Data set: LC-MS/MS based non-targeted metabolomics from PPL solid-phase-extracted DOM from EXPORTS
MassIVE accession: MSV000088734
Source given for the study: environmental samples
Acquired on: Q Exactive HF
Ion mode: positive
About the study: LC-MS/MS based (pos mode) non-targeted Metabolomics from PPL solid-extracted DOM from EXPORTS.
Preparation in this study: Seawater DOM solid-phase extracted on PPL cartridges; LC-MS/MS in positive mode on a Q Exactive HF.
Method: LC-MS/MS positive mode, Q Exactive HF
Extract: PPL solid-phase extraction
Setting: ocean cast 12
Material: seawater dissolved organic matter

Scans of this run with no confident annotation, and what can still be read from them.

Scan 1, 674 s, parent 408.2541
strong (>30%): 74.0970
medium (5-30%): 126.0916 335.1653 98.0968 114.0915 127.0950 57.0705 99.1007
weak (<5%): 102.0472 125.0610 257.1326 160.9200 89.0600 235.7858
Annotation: Formula candidates: C26H34NO3+, score 0.56. If right, neutral C26H33NO3, [M+H]+. Assuming C26H34NO3+: fragment formulas: 335.1653 C22H23O3+, 126.0916 C7H12NO+, 125.0610 C7H9O2+, 114.0915 C6H12NO+, 98.0968 C6H12N+, 74.0970 C4H12N+, 57.0705 C4H9+.

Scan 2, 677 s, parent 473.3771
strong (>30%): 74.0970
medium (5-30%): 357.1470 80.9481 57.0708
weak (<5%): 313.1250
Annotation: Formula candidates: C26H53N2O3S+, score 0.13. Low-mass fragments fit 74.0970 C4H12N+.

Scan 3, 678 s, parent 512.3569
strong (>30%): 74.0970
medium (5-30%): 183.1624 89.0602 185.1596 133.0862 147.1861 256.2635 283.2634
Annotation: Formula candidates: C28H50NO7+, score 0.11. Low-mass fragments fit 133.0862 C6H13O3+, 89.0602 C4H9O2+, 74.0970 C4H12N+.
